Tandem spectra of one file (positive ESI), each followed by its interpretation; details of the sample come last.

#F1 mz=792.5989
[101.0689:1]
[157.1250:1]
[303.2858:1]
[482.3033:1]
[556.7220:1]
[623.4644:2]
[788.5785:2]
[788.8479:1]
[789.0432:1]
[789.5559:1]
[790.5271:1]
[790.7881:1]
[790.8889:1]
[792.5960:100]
Ion formula probably C44H83NNaO9+. This ion alone may not settle the call. Eluted at 579 s.

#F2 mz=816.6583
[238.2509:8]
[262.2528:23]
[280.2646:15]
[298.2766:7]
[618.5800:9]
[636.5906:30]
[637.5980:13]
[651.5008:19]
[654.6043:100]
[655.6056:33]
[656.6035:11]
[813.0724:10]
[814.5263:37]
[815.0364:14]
Ion formula C46H90NO10+; adduct and structure open. A better scan would help confirm this. Eluted at 592 s.

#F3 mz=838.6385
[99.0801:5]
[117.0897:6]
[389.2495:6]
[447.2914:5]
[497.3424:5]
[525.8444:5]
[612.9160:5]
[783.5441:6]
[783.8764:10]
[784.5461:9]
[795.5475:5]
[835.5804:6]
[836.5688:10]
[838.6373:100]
Ion formula C46H89NNaO10+; adduct and structure open. This ion alone may not settle the call. Eluted at 592 s.

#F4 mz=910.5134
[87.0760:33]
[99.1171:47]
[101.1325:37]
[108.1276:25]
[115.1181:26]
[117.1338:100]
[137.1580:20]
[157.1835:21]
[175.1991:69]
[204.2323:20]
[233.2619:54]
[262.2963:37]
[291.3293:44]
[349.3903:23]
Low-mass fragments fit 101.1325 C7H17+, 99.1171 C7H15+. Formula: undetermined. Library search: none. Eluted at 576 s.

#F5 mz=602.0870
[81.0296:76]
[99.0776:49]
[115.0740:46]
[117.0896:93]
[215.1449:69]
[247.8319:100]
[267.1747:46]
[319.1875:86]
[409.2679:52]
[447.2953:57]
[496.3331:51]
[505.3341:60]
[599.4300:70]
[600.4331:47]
Formula: undetermined. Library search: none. Eluted at 560 s.

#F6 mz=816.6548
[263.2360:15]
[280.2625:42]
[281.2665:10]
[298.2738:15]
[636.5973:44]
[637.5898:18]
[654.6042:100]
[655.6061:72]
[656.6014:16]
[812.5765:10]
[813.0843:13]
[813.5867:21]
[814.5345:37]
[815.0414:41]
Ion formula probably C46H90NO10+. A better scan would help confirm this. Eluted at 593 s.

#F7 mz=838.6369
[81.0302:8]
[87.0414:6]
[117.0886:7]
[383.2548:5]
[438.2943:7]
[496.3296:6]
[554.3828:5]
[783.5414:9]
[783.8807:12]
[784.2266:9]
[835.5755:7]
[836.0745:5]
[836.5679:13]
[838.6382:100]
Ion formula probably C46H89NNaO10+. This ion alone may not settle the call. Eluted at 594 s.

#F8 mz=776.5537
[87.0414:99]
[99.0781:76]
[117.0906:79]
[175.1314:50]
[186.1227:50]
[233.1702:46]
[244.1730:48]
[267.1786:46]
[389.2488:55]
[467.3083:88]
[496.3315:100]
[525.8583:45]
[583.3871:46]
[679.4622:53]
Low-mass fragments fit 117.0906 C6H13O2+. Formula: undetermined. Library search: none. Eluted at 591 s.

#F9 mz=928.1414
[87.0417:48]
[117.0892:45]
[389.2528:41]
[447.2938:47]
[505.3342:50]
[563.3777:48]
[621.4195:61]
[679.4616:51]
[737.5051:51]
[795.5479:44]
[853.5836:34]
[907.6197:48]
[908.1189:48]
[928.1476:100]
Formula: undetermined. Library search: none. Eluted at 580 s.

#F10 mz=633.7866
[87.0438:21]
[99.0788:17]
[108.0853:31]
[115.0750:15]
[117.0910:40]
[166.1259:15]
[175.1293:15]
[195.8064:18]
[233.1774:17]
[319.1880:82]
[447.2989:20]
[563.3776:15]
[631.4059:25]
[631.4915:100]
Low-mass fragments fit 117.0910 C6H13O2+, 115.0750 C6H11O2+, 87.0438 C4H7O2+. Formula: undetermined. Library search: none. Eluted at 589 s.

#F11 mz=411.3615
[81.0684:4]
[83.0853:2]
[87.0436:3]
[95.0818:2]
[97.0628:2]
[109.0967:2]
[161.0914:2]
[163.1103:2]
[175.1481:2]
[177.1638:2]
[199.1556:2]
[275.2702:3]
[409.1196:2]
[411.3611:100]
Ion formula probably C29H47O+. Eluted at 579 s.

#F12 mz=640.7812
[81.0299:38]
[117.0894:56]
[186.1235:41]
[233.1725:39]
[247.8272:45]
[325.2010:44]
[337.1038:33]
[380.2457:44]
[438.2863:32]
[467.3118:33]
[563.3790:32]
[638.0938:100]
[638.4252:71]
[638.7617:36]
Formula: undetermined. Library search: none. Eluted at 584 s.

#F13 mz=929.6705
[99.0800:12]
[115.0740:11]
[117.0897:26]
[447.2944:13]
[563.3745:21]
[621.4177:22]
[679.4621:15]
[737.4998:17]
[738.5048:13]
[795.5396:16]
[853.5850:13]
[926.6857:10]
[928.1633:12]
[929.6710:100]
Low-mass fragments fit 99.0800 C6H11O+. Formula: undetermined. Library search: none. Eluted at 571 s.

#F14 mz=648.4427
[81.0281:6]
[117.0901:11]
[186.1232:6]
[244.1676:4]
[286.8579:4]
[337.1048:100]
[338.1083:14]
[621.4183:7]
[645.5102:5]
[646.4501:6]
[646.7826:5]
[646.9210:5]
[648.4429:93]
Formula candidates: C37H62NO8+, score 0.09. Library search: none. Eluted at 581 s.

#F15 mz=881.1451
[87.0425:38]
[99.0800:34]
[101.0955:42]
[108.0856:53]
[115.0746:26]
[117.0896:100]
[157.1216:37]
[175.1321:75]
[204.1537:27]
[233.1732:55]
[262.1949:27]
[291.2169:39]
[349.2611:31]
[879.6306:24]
Formula: undetermined. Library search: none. Eluted at 559 s.

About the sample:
Species: Homo sapiens
Mass spectrometer: maXis
Preparation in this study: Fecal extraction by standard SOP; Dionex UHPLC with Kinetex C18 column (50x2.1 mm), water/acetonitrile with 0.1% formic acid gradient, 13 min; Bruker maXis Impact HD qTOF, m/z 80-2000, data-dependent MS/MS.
Material: feces
Dataset: Danone fermentation study
